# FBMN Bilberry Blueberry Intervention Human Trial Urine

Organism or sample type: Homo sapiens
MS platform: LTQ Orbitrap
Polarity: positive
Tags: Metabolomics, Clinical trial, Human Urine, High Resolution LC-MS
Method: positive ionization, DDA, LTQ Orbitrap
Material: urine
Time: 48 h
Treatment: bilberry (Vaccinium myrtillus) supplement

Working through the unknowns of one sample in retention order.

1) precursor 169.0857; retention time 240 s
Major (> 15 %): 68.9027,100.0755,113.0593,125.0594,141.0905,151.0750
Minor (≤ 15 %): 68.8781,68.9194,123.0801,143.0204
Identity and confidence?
C9H13O3+; most likely C9H12O3 as [M+H]+. No structure assigned. Estimated probability 0.77.
Peak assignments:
  113.0593 = C6H9O2+
  123.0801 = C8H11O+
  125.0594 = C7H9O2+
  141.0905 = C8H13O2+
  151.0750 = C9H11O2+

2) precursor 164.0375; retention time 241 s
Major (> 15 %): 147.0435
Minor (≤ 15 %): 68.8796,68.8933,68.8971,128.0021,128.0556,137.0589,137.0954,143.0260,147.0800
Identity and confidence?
Tentative composition C5H10NO3S+. Much of the strong signal is not assigned to this ion.

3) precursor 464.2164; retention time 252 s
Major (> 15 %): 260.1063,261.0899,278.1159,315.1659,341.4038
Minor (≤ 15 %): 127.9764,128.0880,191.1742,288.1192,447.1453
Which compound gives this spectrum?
C18H34N5O7S+; most likely C18H33N5O7S as [M+H]+. No structure assigned. A better scan would help confirm this. Estimated probability 0.89.
Peak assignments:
  191.1742 = C9H23N2O2+
  260.1063 = C10H18N3O3S+
  261.0899 = C10H17N2O4S+
  278.1159 = C10H20N3O4S+
  288.1192 = C11H18N3O6+
  315.1659 = C13H23N4O5+

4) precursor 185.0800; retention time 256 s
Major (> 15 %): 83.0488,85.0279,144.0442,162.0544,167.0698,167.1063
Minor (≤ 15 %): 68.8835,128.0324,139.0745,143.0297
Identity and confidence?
Tentative composition C9H13O4+. A better scan would help confirm this. Much of the strong signal is not assigned to this ion.

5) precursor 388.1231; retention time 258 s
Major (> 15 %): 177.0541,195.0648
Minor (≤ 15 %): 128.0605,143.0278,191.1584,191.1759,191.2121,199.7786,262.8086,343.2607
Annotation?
C16H22NO10+; most likely C16H18O10 as [M+NH4]+. No structure assigned. Estimated probability 0.76.
Chance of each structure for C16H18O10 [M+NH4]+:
  COc1cc(O)cc(C=CC(=O)OC2OC(C(=O)O)C(O)C(O)C2O)c1: 10%
  other: 90%
Peak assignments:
  177.0541 = C10H9O3+
  195.0648 = C10H11O4+

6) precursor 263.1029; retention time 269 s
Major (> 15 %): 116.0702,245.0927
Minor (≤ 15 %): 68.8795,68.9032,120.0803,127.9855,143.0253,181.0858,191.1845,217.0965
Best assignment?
Ion formula C13H15N2O4+; adduct and structure open. A better scan would help confirm this.

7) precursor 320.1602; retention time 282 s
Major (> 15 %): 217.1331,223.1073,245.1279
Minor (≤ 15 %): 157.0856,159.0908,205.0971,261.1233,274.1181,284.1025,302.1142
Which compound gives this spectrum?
Precursor loses C2H6O to 274.1181, C2H5NO2 to 245.1279. Formula candidates: C16H22N3O4+ 0.74. Assuming C16H22N3O4+: fragments: 274.1181 C14H16N3O3+, 261.1233 C14H17N2O3+, 245.1279 C14H17N2O2+, 223.1073 C11H15N2O3+, 217.1331 C13H17N2O+, 157.0856 C8H13O3+.

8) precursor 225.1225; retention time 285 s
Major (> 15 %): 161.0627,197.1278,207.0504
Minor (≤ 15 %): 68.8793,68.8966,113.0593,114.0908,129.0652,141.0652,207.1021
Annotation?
Tentative composition C11H17N2O3+. This ion alone may not settle the call. Estimated probability 0.84.
Peak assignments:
  113.0593 = C6H9O2+
  114.0908 = C6H12NO+
  129.0652 = C5H9N2O2+
  141.0652 = C6H9N2O2+
  197.1278 = C10H17N2O2+

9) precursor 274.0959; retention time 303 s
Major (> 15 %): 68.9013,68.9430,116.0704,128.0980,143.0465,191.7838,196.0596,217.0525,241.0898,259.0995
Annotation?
No annotation.

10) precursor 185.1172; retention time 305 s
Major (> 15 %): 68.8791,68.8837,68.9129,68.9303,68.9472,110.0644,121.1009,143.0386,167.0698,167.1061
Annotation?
Ion formula C10H17O3+; adduct and structure open. Much of the strong signal is not assigned to this ion.

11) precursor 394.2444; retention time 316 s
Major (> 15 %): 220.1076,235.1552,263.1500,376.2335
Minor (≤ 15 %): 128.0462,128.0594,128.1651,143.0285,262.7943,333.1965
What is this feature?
C19H32N5O4+; most likely C19H31N5O4 as [M+H]+. No structure assigned. Estimated probability 0.81.
Peak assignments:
  220.1076 = C11H14N3O2+
  235.1552 = C12H19N4O+
  263.1500 = C13H19N4O2+
  376.2335 = C19H30N5O3+

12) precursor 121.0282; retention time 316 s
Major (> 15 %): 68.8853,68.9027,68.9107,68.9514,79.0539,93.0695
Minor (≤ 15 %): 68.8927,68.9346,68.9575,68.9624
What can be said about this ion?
Ion formula C7H5O2+; adduct and structure open. A better scan would help confirm this. Much of the strong signal is not assigned to this ion.

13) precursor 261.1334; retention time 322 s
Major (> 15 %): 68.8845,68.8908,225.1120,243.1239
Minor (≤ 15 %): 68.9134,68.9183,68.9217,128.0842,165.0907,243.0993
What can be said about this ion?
Precursor loses 2 H2O to 225.1120. Formula candidates: C13H17N4O2+ 0.20.

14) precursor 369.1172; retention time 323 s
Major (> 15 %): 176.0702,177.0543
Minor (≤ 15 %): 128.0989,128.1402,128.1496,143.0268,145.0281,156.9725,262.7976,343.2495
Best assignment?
Tentatively 3-O-Feruloylquinic acid, COc1cc(C=CC(=O)OC2CC(O)(C(=O)O)CC(O)C2O)ccc1O (C17H20O9, [M+H]+). Estimated probability 0.56.
Chance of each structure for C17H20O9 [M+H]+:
  3-O-Feruloylquinic acid, COc1cc(C=CC(=O)OC2CC(O)(C(=O)O)CC(O)C2O)ccc1O: 56%
  other: 44%
Peak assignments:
  145.0281 = C9H5O2+
  177.0543 = C10H9O3+

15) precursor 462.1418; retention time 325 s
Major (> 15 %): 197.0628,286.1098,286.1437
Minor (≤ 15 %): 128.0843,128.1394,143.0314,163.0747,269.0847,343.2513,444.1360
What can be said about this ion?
Tentative composition C19H28NO10S+. A better scan would help confirm this. Estimated probability 0.78.
Peak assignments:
  163.0747 = C10H11O2+
  197.0628 = C10H13O2S+
  286.1098 = C13H20NO4S+
  286.1437 = C17H20NO3+

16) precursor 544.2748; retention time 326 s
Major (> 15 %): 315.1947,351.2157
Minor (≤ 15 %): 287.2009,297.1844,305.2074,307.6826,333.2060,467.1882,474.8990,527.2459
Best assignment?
C26H42NO11+; most likely C26H38O11 as [M+NH4]+. No structure assigned. Estimated probability 0.83.
Peak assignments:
  297.1844 = C20H25O2+
  315.1947 = C20H27O3+
  333.2060 = C20H29O4+
  351.2157 = C20H31O5+
  527.2459 = C26H39O11+

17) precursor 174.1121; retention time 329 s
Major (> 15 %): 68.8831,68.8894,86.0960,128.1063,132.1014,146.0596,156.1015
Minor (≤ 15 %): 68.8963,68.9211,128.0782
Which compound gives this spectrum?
C8H16NO3+; most likely C8H15NO3 as [M+H]+. No structure assigned. Estimated probability 0.87.
Chance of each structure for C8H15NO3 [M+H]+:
  N-Acetyl-allo-isoleucine, CCC(C)C(NC(C)=O)C(=O)O: 9%
  N-acetyl-l-leucine, CC(=O)NC(CC(C)C)C(=O)O: 3%
  other: 88%
Peak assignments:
  86.0960 = C5H12N+
  128.1063 = C7H14NO+
  132.1014 = C6H14NO2+
  156.1015 = C8H14NO2+

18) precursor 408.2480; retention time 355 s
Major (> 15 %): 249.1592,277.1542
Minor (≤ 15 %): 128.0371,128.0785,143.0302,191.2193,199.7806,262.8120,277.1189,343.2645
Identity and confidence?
C21H34N3O5+; most likely C21H33N3O5 as [M+H]+. No structure assigned. A better scan would help confirm this. Estimated probability 0.74.
Chance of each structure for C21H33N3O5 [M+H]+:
  Neurotensin 11-13, CCC(C)C(NC(=O)C(N)Cc1ccc(O)cc1)C(=O)NC(CC(C)C)C(=O)O: 9%
  Tyr-Leu-Leu, CC(C)CC(NC(=O)C(CC(C)C)NC(=O)C(N)Cc1ccc(O)cc1)C(=O)O: 6%
  Leu-Tyr-Leu, CC(C)CC(N)C(=O)NC(Cc1ccc(O)cc1)C(=O)NC(CC(C)C)C(=O)O: 5%
  CCC(C)C(NC(=O)C(NC(=O)C(O)C(N)Cc1ccccc1)C(C)C)C(=O)O: 3%
  other: 77%
Peak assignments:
  249.1592 = C14H21N2O2+
  277.1542 = C15H21N2O3+

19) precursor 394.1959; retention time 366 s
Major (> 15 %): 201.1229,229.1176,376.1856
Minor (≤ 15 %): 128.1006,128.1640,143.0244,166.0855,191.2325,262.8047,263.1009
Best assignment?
Tentatively Glu-Val-Phe, CC(C)C(NC(=O)C(N)CCC(=O)O)C(=O)NC(Cc1ccccc1)C(=O)O or a related isomer (C19H27N3O6, [M+H]+). Estimated probability 0.57.
Chance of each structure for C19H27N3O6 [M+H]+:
  Glu-Val-Phe, CC(C)C(NC(=O)C(N)CCC(=O)O)C(=O)NC(Cc1ccccc1)C(=O)O: 8%
  Asp-Leu-Phe, CC(C)CC(NC(=O)C(N)CC(=O)O)C(=O)NC(Cc1ccccc1)C(=O)O: 5%
  Asp-Ile-Phe, CCC(C)C(NC(=O)C(N)CC(=O)O)C(=O)NC(Cc1ccccc1)C(=O)O: 5%
  other: 82%
Peak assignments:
  166.0855 = C9H12NO2+
  201.1229 = C9H17N2O3+
  229.1176 = C10H17N2O4+
  376.1856 = C19H26N3O5+

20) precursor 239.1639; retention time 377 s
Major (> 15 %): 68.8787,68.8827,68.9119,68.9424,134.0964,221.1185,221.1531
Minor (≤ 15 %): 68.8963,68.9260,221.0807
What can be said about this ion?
Ion formula C14H23O3+; adduct and structure open. Much of the strong signal is not assigned to this ion.

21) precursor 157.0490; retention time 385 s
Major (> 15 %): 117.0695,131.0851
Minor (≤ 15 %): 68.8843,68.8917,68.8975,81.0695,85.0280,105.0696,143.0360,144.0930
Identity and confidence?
No annotation.

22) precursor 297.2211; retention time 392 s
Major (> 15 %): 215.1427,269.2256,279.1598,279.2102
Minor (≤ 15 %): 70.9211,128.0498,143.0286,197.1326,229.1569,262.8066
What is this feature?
C21H29O+; most likely C21H28O as [M+H]+. No structure assigned. Estimated probability 0.73.
Peak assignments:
  197.1326 = C15H17+
  215.1427 = C15H19O+
  269.2256 = C20H29+
  279.2102 = C21H27+

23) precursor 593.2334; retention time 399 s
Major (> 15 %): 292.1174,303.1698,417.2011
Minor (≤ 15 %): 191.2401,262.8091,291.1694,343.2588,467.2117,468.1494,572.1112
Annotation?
Precursor loses C6H8O6 to 417.2011. Formula candidates: C28H37N2O12+ 0.20.

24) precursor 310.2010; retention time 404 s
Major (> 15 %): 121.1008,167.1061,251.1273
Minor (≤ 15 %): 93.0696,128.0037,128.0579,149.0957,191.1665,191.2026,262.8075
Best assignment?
Tentative composition C17H28NO4+. Likely class: Fatty Acyls. Estimated probability 0.75.
Peak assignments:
  93.0696 = C7H9+
  121.1008 = C9H13+
  149.0957 = C10H13O+
  167.1061 = C10H15O2+
  251.1273 = C14H19O4+

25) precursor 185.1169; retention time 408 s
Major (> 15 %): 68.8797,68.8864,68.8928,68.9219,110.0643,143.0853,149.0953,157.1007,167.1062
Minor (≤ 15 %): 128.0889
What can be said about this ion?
C10H17O3+; most likely C10H16O3 as [M+H]+. No structure assigned. Much of the strong signal is not assigned to this ion.

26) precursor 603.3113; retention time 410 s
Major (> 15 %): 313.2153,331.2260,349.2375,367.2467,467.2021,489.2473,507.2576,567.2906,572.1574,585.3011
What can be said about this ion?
Precursor loses H2O to 585.3011, 2 H2O to 567.2906.

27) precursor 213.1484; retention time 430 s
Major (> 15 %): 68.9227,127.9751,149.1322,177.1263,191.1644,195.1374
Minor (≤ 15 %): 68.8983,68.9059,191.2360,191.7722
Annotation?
C12H21O3+; most likely C12H20O3 as [M+H]+. No structure assigned. A better scan would help confirm this. Estimated probability 0.84.
Peak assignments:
  149.1322 = C11H17+
  177.1263 = C12H17O+
  195.1374 = C12H19O2+

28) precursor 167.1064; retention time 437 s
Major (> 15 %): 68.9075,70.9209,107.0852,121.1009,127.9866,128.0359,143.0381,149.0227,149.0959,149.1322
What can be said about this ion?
C10H15O2+; most likely C10H14O2 as [M+H]+. No structure assigned. A better scan would help confirm this. Estimated probability 0.75.
Chance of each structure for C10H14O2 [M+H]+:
  Perillic acid, C=C(C)C1CC=C(C(=O)O)CC1: 26%
  C=C(C)C1CC(=O)C2(C)OC2C1: 7%
  6-hydroxy-2-methyl-5-(prop-1-en-2-yl)cyclohex-2-en-1-one, C=C(C)C1CC=C(C)C(=O)C1O: 4%
  other: 63%
Peak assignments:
  107.0852 = C8H11+
  121.1009 = C9H13+
  149.0959 = C10H13O+

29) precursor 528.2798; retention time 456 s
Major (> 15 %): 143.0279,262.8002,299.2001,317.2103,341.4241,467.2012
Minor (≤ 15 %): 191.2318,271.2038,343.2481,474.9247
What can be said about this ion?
Tentative composition C26H42NO10+.

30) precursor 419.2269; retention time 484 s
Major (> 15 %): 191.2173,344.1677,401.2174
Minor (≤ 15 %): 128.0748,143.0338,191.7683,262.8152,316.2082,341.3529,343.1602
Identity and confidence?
Unknown.

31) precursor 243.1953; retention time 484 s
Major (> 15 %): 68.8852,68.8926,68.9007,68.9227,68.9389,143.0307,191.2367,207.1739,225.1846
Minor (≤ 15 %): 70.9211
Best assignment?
Ion formula C14H27O3+; adduct and structure open. Much of the strong signal is not assigned to this ion.

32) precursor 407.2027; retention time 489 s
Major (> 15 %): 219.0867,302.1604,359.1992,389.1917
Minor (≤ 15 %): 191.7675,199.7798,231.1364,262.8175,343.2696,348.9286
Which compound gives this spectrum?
Precursor loses H2O to 389.1917, CH4S to 359.1992.

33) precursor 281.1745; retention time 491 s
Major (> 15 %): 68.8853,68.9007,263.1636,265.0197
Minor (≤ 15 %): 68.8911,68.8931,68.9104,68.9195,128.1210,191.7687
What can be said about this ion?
Ion formula C16H25O4+; adduct and structure open.

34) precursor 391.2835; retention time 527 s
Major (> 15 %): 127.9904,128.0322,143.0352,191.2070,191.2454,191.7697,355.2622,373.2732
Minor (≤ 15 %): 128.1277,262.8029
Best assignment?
Ion formula C24H39O4+; adduct and structure open. Much of the strong signal is not assigned to this ion.

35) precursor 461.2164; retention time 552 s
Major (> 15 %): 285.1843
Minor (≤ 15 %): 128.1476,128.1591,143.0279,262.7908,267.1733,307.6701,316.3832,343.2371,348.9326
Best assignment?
Tentative composition C25H33O8+. Estimated probability 0.90.
Peak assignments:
  267.1733 = C19H23O+
  285.1843 = C19H25O2+

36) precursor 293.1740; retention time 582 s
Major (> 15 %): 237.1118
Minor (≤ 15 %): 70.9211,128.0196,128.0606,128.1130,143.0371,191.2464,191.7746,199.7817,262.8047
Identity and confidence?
Tentative composition C17H25O4+. Estimated probability 0.57.
Peak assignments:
  237.1118 = C13H17O4+
